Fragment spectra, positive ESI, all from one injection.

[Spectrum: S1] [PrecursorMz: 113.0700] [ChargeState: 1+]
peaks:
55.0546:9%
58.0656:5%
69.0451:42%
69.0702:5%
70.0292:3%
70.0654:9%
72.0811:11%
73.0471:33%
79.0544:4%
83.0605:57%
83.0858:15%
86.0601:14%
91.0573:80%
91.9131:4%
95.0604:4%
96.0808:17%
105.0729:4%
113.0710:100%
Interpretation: Mass differences fit HCN to 86.0601, CH2O to 83.0605, HNCO to 70.0654. Small ions: 95.0604 C5H7N2+, 86.0601 C4H8NO+, 83.0605 C4H7N2+, 70.0654 C4H8N+, 69.0702 C5H9+, 69.0451 C3H5N2+, 58.0656 C3H8N+, 55.0546 C4H7+. tR 653 s.

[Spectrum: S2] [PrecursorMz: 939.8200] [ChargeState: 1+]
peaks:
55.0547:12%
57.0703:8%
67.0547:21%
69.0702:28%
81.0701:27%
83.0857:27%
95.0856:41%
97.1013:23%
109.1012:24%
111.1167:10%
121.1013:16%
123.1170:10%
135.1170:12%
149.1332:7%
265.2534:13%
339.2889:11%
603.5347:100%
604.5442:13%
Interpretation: Small ions: 121.1013 C9H13+, 109.1012 C8H13+, 97.1013 C7H13+, 95.0856 C7H11+, 83.0857 C6H11+, 81.0701 C6H9+, 69.0702 C5H9+, 67.0547 C5H7+. tR 649 s.

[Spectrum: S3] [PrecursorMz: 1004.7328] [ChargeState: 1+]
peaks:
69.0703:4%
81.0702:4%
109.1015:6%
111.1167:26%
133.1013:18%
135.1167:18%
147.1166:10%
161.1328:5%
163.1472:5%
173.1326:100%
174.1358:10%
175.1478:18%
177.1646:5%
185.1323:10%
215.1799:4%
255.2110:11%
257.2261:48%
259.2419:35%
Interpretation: Small ions: 173.1326 C13H17+, 147.1166 C11H15+, 135.1167 C10H15+, 133.1013 C10H13+, 111.1167 C8H15+, 109.1015 C8H13+. tR 655 s.

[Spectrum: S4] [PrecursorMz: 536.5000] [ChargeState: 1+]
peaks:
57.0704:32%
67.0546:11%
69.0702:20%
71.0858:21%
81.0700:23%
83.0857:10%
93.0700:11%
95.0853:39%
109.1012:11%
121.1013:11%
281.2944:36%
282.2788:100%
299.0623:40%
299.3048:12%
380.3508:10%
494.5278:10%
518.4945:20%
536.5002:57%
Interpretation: Small ions: 121.1013 C9H13+, 109.1012 C8H13+, 95.0853 C7H11+, 93.0700 C7H9+, 81.0700 C6H9+, 71.0858 C5H11+, 69.0702 C5H9+, 57.0704 C4H9+. tR 653 s.

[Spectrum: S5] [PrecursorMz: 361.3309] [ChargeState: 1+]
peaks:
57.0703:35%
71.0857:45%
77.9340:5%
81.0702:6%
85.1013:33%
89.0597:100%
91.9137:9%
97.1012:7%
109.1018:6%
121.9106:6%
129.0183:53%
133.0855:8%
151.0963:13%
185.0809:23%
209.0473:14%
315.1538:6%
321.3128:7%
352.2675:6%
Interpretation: Main product ions: 151.0963 C6H15O4+, 85.1013 C6H13+, 71.0857 C5H11+, 57.0703 C4H9+. Tentatively 2-[2-(2-pentadecoxyethoxy)ethoxy]ethanol, CCCCCCCCCCCCCCCOCCOCCOCCO or a related isomer (C21H44O4, [M+H]+). (p = 0.51). tR 653 s.
Ranked candidates for C21H44O4 [M+H]+: 2-[2-(2-pentadecoxyethoxy)ethoxy]ethanol, CCCCCCCCCCCCCCCOCCOCCOCCO 0.43; none of these 0.57

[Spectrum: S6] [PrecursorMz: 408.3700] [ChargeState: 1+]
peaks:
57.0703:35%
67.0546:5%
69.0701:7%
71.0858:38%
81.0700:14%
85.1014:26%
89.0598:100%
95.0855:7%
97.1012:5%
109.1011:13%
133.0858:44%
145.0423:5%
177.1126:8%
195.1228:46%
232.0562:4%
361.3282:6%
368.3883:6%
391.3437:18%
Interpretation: Tentatively 2-[2-[2-(2-tetradecoxyethoxy)ethoxy]ethoxy]ethanol, CCCCCCCCCCCCCCOCCOCCOCCOCCO or a related isomer (C22H46O5, [M+NH4]+). (p = 0.52). tR 648 s.
Ranked candidates for C22H46O5 [M+NH4]+: 2-[2-[2-(2-tetradecoxyethoxy)ethoxy]ethoxy]ethanol, CCCCCCCCCCCCCCOCCOCCOCCOCCO 0.39; none of these 0.61

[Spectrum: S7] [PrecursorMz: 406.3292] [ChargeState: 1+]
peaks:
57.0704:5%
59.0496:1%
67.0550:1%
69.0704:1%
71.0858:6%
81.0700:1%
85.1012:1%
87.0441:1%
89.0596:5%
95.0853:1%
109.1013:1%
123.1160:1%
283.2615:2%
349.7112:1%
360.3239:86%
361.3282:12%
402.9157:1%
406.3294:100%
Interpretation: Tentative composition C23H45NNaO3+. This ion alone may not settle the call. (p = 0.85). tR 650 s.

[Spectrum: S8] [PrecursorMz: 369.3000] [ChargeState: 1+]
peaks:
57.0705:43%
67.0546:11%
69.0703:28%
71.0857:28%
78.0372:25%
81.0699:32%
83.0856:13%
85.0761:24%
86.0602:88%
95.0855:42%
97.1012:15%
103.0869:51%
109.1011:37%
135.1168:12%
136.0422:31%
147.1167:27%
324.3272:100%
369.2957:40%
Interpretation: Fragments: 109.1011 C8H13+, 95.0855 C7H11+, 81.0699 C6H9+, 57.0705 C4H9+. Tentative composition C22H41O4+. tR 649 s.

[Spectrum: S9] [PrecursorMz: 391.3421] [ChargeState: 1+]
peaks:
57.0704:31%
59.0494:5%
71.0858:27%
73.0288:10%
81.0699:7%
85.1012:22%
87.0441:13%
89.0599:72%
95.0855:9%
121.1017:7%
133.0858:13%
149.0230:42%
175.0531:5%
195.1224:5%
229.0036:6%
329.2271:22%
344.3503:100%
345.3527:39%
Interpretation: The ion is C22H47O5+. This ion alone may not settle the call. tR 649 s.

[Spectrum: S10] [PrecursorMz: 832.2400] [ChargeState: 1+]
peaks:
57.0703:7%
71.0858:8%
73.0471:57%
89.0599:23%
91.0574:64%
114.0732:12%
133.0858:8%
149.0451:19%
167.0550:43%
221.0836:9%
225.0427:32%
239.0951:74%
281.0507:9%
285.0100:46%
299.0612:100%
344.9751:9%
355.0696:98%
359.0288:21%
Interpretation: Likely siloxane background ion. (p = 0.95). tR 654 s.

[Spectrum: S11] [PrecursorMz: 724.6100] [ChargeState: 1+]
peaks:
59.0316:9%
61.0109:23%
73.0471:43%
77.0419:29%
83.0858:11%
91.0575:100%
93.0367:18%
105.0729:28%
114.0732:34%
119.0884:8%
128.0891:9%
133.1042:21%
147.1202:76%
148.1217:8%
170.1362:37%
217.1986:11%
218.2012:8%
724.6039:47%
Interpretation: Small ions: 83.0858 C6H11+. tR 654 s.

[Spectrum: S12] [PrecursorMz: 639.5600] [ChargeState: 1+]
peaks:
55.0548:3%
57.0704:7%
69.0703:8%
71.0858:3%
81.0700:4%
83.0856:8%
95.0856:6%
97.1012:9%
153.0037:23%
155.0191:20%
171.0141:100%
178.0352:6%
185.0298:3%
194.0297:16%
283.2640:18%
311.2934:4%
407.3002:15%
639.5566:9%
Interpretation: Small ions: 97.1012 C7H13+, 95.0856 C7H11+, 83.0856 C6H11+, 69.0703 C5H9+, 57.0704 C4H9+. tR 649 s.

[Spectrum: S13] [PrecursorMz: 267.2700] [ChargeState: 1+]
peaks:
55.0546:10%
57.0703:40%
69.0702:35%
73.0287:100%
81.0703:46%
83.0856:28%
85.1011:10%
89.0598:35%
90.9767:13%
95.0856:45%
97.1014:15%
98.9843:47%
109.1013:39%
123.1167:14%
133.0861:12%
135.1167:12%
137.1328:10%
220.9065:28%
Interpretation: Small ions: 123.1167 C9H15+, 109.1013 C8H13+, 97.1014 C7H13+, 95.0856 C7H11+, 83.0856 C6H11+, 81.0703 C6H9+, 69.0702 C5H9+, 57.0703 C4H9+. tR 648 s.

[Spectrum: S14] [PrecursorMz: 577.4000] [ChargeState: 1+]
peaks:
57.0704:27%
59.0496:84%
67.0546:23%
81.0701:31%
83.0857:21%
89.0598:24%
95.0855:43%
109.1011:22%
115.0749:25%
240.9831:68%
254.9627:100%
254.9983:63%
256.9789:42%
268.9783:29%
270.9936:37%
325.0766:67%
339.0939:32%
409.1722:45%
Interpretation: Small ions: 115.0749 C6H11O2+, 109.1011 C8H13+, 95.0855 C7H11+, 89.0598 C4H9O2+, 81.0701 C6H9+, 67.0546 C5H7+, 59.0496 C3H7O+, 57.0704 C4H9+. tR 648 s.

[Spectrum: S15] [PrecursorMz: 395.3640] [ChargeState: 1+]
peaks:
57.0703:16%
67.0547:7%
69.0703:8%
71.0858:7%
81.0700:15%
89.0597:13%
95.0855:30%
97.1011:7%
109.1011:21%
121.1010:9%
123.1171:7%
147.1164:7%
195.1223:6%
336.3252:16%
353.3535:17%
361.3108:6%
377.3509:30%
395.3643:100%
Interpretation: Mass differences fit C2H2O to 353.3535. Small ions: 121.1010 C9H13+, 109.1011 C8H13+, 97.1011 C7H13+, 95.0855 C7H11+, 89.0597 C4H9O2+, 81.0700 C6H9+, 69.0703 C5H9+, 57.0703 C4H9+. tR 647 s.

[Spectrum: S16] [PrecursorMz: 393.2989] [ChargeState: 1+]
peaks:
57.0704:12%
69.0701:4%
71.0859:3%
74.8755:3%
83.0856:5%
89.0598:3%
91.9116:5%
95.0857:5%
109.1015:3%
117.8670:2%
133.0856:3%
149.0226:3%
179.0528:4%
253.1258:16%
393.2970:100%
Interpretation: Small ions: 133.0856 C6H13O3+, 109.1015 C8H13+, 95.0857 C7H11+, 89.0598 C4H9O2+, 83.0856 C6H11+, 71.0859 C5H11+, 69.0701 C5H9+, 57.0704 C4H9+. tR 655 s.

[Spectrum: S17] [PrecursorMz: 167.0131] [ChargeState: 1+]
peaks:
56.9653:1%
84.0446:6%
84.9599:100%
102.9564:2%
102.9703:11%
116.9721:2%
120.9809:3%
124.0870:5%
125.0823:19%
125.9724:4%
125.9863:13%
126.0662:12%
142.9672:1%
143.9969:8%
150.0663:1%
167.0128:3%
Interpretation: Likely inorganic or metal-containing ion. (p = 0.80). tR 651 s.

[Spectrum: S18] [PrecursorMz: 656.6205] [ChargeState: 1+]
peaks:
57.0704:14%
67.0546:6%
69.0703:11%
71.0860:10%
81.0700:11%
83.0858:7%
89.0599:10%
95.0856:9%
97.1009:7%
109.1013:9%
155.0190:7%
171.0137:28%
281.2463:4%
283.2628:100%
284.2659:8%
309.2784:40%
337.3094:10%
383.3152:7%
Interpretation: Formula candidates: C40H82NO5+ (score 0.34, explains 78%). Small ions: 109.1013 C8H13+, 95.0856 C7H11+, 89.0599 C4H9O2+, 83.0858 C6H11+, 81.0700 C6H9+, 71.0860 C5H11+, 69.0703 C5H9+, 57.0704 C4H9+. tR 657 s.

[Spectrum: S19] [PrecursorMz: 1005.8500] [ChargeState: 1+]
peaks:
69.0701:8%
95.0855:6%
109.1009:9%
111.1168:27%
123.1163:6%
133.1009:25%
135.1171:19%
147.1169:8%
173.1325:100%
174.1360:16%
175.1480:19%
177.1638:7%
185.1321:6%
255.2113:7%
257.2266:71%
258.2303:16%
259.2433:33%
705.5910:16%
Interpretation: Small ions: 173.1325 C13H17+, 147.1169 C11H15+, 135.1171 C10H15+, 133.1009 C10H13+, 123.1163 C9H15+, 111.1168 C8H15+, 109.1009 C8H13+, 69.0701 C5H9+. tR 651 s.

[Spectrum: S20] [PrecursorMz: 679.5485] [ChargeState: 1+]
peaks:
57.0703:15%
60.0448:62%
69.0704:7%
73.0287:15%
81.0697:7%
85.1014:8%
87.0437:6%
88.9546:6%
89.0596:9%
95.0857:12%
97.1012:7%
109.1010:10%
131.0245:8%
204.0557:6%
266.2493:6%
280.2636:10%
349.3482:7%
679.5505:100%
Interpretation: Small ions: 109.1010 C8H13+, 95.0857 C7H11+, 89.0596 C4H9O2+, 85.1014 C6H13+, 73.0287 C3H5O2+, 69.0704 C5H9+, 60.0448 C2H6NO+, 57.0703 C4H9+. tR 654 s.

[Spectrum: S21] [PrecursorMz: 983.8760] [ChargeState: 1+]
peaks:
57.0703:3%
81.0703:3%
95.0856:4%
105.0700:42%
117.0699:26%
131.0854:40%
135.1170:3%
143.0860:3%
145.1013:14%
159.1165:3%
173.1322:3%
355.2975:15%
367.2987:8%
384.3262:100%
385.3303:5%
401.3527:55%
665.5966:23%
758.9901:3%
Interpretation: Small ions: 145.1013 C11H13+, 131.0854 C10H11+, 117.0699 C9H9+, 105.0700 C8H9+. tR 647 s.

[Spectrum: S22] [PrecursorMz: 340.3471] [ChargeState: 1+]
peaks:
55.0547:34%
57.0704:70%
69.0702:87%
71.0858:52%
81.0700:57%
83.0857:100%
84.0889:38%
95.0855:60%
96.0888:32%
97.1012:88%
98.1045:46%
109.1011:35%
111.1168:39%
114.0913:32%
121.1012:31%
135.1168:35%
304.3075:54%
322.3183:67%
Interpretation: Small ions: 111.1168 C8H15+, 97.1012 C7H13+, 95.0855 C7H11+, 83.0857 C6H11+, 81.0700 C6H9+, 71.0858 C5H11+, 69.0702 C5H9+, 57.0704 C4H9+. tR 647 s.

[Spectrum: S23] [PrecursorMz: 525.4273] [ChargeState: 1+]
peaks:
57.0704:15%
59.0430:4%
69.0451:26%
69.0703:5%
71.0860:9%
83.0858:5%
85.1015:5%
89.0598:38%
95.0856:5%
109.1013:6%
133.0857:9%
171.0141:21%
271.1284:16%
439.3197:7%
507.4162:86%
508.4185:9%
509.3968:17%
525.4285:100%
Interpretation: Mass differences fit H2O to 507.4162. Small ions: 133.0857 C6H13O3+, 109.1013 C8H13+, 95.0856 C7H11+, 89.0598 C4H9O2+, 71.0860 C5H11+, 69.0703 C5H9+, 69.0451 C3H5N2+, 57.0704 C4H9+. tR 656 s.

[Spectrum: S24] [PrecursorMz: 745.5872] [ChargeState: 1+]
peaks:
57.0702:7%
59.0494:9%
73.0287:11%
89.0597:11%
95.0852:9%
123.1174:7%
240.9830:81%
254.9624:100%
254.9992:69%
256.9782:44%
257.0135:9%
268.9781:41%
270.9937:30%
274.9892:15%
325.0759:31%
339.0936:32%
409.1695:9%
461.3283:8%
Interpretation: Small ions: 123.1174 C9H15+, 95.0852 C7H11+, 89.0597 C4H9O2+, 73.0287 C3H5O2+, 59.0494 C3H7O+, 57.0702 C4H9+. tR 649 s.

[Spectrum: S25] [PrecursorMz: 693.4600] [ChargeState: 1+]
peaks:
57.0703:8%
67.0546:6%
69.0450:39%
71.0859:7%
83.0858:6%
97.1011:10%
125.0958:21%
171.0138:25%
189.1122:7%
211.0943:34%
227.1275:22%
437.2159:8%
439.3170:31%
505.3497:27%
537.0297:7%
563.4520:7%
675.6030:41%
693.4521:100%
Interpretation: Small ions: 125.0958 C8H13O+, 97.1011 C7H13+, 83.0858 C6H11+, 71.0859 C5H11+, 69.0450 C3H5N2+, 67.0546 C5H7+, 57.0703 C4H9+. tR 652 s.

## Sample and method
Mass spectrometer: Q Exactive
Sample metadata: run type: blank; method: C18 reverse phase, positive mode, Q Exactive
Title: ONR Primary - plasma
Tags: sleep, GNPS, plasma, metabolomics
